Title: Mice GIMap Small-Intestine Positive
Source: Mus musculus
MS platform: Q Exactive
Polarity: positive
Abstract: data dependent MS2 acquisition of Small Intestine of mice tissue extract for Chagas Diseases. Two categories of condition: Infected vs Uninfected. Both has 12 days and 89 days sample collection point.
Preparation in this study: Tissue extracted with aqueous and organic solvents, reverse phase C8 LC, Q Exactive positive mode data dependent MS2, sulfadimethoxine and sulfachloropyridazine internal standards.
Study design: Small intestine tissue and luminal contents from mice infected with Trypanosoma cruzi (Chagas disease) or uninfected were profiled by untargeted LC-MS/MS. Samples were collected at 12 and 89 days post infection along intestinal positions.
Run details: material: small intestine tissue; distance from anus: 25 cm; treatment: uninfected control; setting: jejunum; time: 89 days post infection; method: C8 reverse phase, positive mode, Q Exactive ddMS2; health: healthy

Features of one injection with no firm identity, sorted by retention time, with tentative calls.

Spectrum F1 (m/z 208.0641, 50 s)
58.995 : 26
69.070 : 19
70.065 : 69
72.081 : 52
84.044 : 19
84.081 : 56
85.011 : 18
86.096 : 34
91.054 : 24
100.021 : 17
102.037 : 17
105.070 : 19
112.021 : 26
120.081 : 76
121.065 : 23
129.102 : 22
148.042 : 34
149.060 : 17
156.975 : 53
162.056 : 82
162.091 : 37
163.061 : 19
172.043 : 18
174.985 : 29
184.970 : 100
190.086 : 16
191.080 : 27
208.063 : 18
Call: Ion formula probably C7H14NO4S+. The call may need more than this one scan.

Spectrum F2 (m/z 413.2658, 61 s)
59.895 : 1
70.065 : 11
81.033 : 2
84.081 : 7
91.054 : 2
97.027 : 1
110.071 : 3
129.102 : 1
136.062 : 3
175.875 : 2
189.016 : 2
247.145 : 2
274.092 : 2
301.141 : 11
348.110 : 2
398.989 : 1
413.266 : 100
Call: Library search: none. Formula candidates: C22H33N6O2+ 0.18. Fragments with one fitting formula: 136.062 C5H6N5+, 129.102 C6H13N2O+, 110.071 C5H8N3+, 91.054 C7H7+, 84.081 C5H10N+, 70.065 C4H8N+. Possible markers: 136.062 (protonated adenine), 110.071 (histidine immonium), 84.081 (lysine or pipecolate immonium).

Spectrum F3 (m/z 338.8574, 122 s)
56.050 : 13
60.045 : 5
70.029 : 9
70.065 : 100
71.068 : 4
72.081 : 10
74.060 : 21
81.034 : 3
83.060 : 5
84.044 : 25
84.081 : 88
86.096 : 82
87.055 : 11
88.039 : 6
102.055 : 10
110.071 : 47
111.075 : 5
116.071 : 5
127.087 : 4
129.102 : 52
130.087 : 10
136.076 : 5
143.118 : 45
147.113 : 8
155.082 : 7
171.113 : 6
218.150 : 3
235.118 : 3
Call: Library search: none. Formula: undetermined. Fragments with one fitting formula: 136.076 C8H10NO+, 130.087 C6H12NO2+, 129.102 C6H13N2O+, 110.071 C5H8N3+, 102.055 C4H8NO2+, 88.039 C3H6NO2+, 87.055 C3H7N2O+, 86.096 C5H12N+, 84.081 C5H10N+, 84.044 C4H6NO+, 83.060 C4H7N2+, 74.060 C3H8NO+, 72.081 C4H10N+, 70.065 C4H8N+, 70.029 C3H4NO+, 60.045 C2H6NO+, 56.050 C3H6N+. Possible markers: 110.071 (histidine immonium), 86.096 (leucine or isoleucine immonium), 84.081 (lysine or pipecolate immonium).

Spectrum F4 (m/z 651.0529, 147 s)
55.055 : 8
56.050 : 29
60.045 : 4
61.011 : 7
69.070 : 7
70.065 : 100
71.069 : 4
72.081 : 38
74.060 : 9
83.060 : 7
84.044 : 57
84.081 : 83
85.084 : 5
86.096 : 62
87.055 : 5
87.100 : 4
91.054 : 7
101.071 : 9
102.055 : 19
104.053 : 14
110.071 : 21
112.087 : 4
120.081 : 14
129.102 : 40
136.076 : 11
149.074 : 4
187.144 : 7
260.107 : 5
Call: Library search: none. Formula: undetermined. Fragments with one fitting formula: 136.076 C8H10NO+, 129.102 C6H13N2O+, 120.081 C8H10N+, 110.071 C5H8N3+, 102.055 C4H8NO2+, 101.071 C4H9N2O+, 91.054 C7H7+, 87.055 C3H7N2O+, 86.096 C5H12N+, 84.081 C5H10N+, 84.044 C4H6NO+, 83.060 C4H7N2+, 74.060 C3H8NO+, 72.081 C4H10N+, 70.065 C4H8N+, 69.070 C5H9+, 56.050 C3H6N+, 55.055 C4H7+. Possible markers: 110.071 (histidine immonium), 86.096 (leucine or isoleucine immonium), 84.081 (lysine or pipecolate immonium).

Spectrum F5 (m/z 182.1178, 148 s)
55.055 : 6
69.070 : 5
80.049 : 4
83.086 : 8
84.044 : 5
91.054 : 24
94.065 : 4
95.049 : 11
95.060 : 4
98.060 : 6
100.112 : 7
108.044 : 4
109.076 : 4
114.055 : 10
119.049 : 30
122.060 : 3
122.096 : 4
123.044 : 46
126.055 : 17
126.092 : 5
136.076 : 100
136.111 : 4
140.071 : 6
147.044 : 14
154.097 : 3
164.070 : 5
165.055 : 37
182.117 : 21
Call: Likely formula C10H15NO2 ([M+H]+, ion C10H16NO2+).
Ranked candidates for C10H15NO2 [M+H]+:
  Etilefrine, CCNCC(O)c1cccc(O)c1, p=0.36
  not listed, p=0.64
Fragment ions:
  182.117 = precursor
  140.071 = C7H10NO2+
  136.111 = C9H14N+
  136.076 = C8H10NO+
  126.092 = C7H12NO+
  126.055 = C6H8NO2+
  123.044 = C7H7O2+
  119.049 = C8H7O+
  114.055 = C5H8NO2+
  100.112 = C6H14N+
  98.060 = C5H8NO+
  95.049 = C6H7O+
  91.054 = C7H7+
  84.044 = C4H6NO+
  83.086 = C6H11+
  80.049 = C5H6N+
  69.070 = C5H9+
  55.055 = C4H7+

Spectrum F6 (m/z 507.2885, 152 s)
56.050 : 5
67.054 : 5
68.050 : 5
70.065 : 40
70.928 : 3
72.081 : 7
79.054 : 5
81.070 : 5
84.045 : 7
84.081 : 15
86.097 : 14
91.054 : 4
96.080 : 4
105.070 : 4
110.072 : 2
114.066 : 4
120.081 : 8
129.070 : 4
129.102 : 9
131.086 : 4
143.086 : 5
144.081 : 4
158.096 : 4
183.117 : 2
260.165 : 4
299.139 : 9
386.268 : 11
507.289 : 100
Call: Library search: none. Formula candidates: C27H43N2O5S+ 0.89. Under C27H43N2O5S+: assigned ions: 386.268 C24H36NO3+, 299.139 C17H19N2O3+, 260.165 C16H22NO2+, 183.117 C14H15+, 158.096 C11H12N+, 144.081 C10H10N+, 143.086 C11H11+, 131.086 C10H11+, 129.102 C6H13N2O+, 129.070 C10H9+, 120.081 C8H10N+, 105.070 C8H9+, 96.080 C6H10N+, 91.054 C7H7+, 86.097 C5H12N+, 84.081 C5H10N+, 84.045 C4H6NO+, 81.070 C6H9+, 79.054 C6H7+, 72.081 C4H10N+, 70.065 C4H8N+, 68.050 C4H6N+, 67.054 C5H7+, 56.050 C3H6N+.

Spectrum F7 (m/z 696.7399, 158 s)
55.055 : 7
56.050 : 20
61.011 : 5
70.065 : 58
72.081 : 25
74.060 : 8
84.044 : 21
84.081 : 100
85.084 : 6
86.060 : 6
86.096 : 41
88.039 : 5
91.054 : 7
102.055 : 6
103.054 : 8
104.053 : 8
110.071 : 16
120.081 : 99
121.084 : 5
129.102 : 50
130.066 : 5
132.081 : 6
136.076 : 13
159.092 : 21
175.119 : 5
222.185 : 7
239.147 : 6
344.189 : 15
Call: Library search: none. Formula candidates: C49H94N+ 0.26. Fragments with one fitting formula: 159.092 C10H11N2+, 136.076 C8H10NO+, 132.081 C9H10N+, 130.066 C9H8N+, 129.102 C6H13N2O+, 120.081 C8H10N+, 110.071 C5H8N3+, 103.054 C8H7+, 102.055 C4H8NO2+, 91.054 C7H7+, 88.039 C3H6NO2+, 86.096 C5H12N+, 86.060 C4H8NO+, 84.081 C5H10N+, 84.044 C4H6NO+, 74.060 C3H8NO+, 72.081 C4H10N+, 70.065 C4H8N+, 56.050 C3H6N+, 55.055 C4H7+. Possible markers: 159.092 (tryptophan immonium), 120.081 (phenylalanine immonium), 110.071 (histidine immonium).

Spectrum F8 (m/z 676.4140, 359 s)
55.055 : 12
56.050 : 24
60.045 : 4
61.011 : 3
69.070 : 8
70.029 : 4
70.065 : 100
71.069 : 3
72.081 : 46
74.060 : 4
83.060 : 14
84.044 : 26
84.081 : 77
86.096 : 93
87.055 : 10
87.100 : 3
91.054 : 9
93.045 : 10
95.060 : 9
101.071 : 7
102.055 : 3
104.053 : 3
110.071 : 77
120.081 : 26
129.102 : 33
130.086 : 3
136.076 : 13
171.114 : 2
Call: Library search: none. Formula candidates: C34H59N3NaO9+ 0.10. Fragments with one fitting formula: 136.076 C8H10NO+, 129.102 C6H13N2O+, 120.081 C8H10N+, 110.071 C5H8N3+, 101.071 C4H9N2O+, 95.060 C5H7N2+, 93.045 C5H5N2+, 91.054 C7H7+, 87.055 C3H7N2O+, 86.096 C5H12N+, 84.081 C5H10N+, 84.044 C4H6NO+, 83.060 C4H7N2+, 72.081 C4H10N+, 70.065 C4H8N+, 69.070 C5H9+, 56.050 C3H6N+, 55.055 C4H7+. Possible markers: 120.081 (phenylalanine immonium), 110.071 (histidine immonium), 86.096 (leucine or isoleucine immonium).

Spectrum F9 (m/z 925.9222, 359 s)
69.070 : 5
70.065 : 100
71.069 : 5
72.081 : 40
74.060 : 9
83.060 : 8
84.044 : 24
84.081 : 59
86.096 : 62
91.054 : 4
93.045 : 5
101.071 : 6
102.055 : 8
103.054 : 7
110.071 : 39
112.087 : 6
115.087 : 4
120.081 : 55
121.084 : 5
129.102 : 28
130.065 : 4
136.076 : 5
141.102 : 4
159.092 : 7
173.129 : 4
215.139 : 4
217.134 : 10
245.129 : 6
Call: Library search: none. Formula: undetermined. Fragments with one fitting formula: 159.092 C10H11N2+, 136.076 C8H10NO+, 129.102 C6H13N2O+, 120.081 C8H10N+, 112.087 C5H10N3+, 110.071 C5H8N3+, 103.054 C8H7+, 102.055 C4H8NO2+, 101.071 C4H9N2O+, 86.096 C5H12N+, 84.081 C5H10N+, 84.044 C4H6NO+, 83.060 C4H7N2+, 74.060 C3H8NO+, 72.081 C4H10N+, 70.065 C4H8N+. Possible markers: 120.081 (phenylalanine immonium), 110.071 (histidine immonium), 86.096 (leucine or isoleucine immonium).

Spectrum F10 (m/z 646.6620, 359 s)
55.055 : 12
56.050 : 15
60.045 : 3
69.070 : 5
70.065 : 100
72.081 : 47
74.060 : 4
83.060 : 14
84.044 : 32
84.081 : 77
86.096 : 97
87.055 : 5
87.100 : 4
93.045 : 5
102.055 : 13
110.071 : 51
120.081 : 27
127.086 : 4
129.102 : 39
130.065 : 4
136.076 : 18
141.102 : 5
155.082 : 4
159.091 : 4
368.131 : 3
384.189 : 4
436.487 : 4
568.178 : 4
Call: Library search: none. Formula candidates: C42H84N3O+ 0.12. Fragments with one fitting formula: 136.076 C8H10NO+, 129.102 C6H13N2O+, 120.081 C8H10N+, 110.071 C5H8N3+, 102.055 C4H8NO2+, 87.055 C3H7N2O+, 86.096 C5H12N+, 84.081 C5H10N+, 84.044 C4H6NO+, 83.060 C4H7N2+, 72.081 C4H10N+, 70.065 C4H8N+, 69.070 C5H9+, 56.050 C3H6N+, 55.055 C4H7+. Possible markers: 136.076 (tyrosine immonium), 120.081 (phenylalanine immonium), 110.071 (histidine immonium).

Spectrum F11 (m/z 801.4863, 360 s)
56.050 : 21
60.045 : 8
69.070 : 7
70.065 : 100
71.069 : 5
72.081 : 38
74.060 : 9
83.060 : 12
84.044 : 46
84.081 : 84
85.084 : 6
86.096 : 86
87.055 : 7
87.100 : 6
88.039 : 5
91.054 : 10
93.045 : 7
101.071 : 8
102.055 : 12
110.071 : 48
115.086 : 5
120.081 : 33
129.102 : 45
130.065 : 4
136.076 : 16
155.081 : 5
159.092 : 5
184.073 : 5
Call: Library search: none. Formula: undetermined. Fragments with one fitting formula: 136.076 C8H10NO+, 129.102 C6H13N2O+, 120.081 C8H10N+, 110.071 C5H8N3+, 102.055 C4H8NO2+, 101.071 C4H9N2O+, 93.045 C5H5N2+, 91.054 C7H7+, 88.039 C3H6NO2+, 87.055 C3H7N2O+, 86.096 C5H12N+, 84.081 C5H10N+, 84.044 C4H6NO+, 83.060 C4H7N2+, 74.060 C3H8NO+, 72.081 C4H10N+, 70.065 C4H8N+, 69.070 C5H9+, 60.045 C2H6NO+, 56.050 C3H6N+. Possible markers: 136.076 (tyrosine immonium), 120.081 (phenylalanine immonium), 110.071 (histidine immonium).

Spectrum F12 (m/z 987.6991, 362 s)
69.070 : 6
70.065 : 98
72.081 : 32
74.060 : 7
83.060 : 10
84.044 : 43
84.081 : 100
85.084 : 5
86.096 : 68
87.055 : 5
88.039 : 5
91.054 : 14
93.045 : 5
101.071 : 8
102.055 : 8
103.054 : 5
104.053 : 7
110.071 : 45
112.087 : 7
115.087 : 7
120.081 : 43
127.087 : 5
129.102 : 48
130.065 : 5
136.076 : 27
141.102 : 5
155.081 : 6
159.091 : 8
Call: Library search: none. Formula: undetermined. Fragments with one fitting formula: 159.091 C10H11N2+, 155.081 C7H11N2O2+, 136.076 C8H10NO+, 129.102 C6H13N2O+, 120.081 C8H10N+, 115.087 C5H11N2O+, 112.087 C5H10N3+, 110.071 C5H8N3+, 102.055 C4H8NO2+, 101.071 C4H9N2O+, 91.054 C7H7+, 86.096 C5H12N+, 84.081 C5H10N+, 84.044 C4H6NO+, 83.060 C4H7N2+, 74.060 C3H8NO+, 72.081 C4H10N+, 70.065 C4H8N+, 69.070 C5H9+. Possible markers: 136.076 (tyrosine immonium), 120.081 (phenylalanine immonium), 110.071 (histidine immonium).

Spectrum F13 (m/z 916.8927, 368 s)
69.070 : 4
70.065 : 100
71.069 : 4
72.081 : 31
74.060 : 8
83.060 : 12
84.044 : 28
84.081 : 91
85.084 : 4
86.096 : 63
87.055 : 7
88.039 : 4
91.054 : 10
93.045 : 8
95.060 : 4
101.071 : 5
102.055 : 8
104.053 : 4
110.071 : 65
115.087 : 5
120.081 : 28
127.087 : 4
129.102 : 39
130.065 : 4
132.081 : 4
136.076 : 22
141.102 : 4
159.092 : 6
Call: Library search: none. Formula: undetermined. Fragments with one fitting formula: 159.092 C10H11N2+, 136.076 C8H10NO+, 129.102 C6H13N2O+, 120.081 C8H10N+, 115.087 C5H11N2O+, 110.071 C5H8N3+, 102.055 C4H8NO2+, 101.071 C4H9N2O+, 93.045 C5H5N2+, 91.054 C7H7+, 87.055 C3H7N2O+, 86.096 C5H12N+, 84.081 C5H10N+, 84.044 C4H6NO+, 83.060 C4H7N2+, 74.060 C3H8NO+, 72.081 C4H10N+, 70.065 C4H8N+. Possible markers: 136.076 (tyrosine immonium), 120.081 (phenylalanine immonium), 110.071 (histidine immonium).

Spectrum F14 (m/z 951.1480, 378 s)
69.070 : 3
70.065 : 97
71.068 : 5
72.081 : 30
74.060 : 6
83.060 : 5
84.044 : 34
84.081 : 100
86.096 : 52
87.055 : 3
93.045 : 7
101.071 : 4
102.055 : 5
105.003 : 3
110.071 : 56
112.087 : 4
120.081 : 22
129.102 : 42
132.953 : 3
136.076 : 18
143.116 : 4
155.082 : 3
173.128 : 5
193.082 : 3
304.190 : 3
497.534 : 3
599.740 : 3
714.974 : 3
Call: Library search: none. Formula: undetermined. Fragments with one fitting formula: 136.076 C8H10NO+, 129.102 C6H13N2O+, 120.081 C8H10N+, 110.071 C5H8N3+, 93.045 C5H5N2+, 86.096 C5H12N+, 84.081 C5H10N+, 84.044 C4H6NO+, 83.060 C4H7N2+, 74.060 C3H8NO+, 72.081 C4H10N+, 70.065 C4H8N+. Possible markers: 136.076 (tyrosine immonium), 120.081 (phenylalanine immonium), 110.071 (histidine immonium).

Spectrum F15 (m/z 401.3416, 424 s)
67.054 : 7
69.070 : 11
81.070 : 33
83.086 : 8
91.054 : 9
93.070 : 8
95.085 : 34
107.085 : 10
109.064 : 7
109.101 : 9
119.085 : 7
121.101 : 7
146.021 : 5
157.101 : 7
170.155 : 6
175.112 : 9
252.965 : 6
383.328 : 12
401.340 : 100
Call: [M+H]+ of C27H44O2; a weak lead is 7-Oxocholesterol, CC(C)CCCC(C)C1CCC2C3C(=O)C=C4CC(O)CCC4(C)C3CCC12C or something close to it. Likely class: Steroids and steroid derivatives.
Fragment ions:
  401.340 = precursor
  175.112 = C12H15O+
  157.101 = C12H13+
  121.101 = C9H13+
  119.085 = C9H11+
  109.101 = C8H13+
  109.064 = C7H9O+
  107.085 = C8H11+
  95.085 = C7H11+
  93.070 = C7H9+
  91.054 = C7H7+
  83.086 = C6H11+
  81.070 = C6H9+
  69.070 = C5H9+
  67.054 = C5H7+
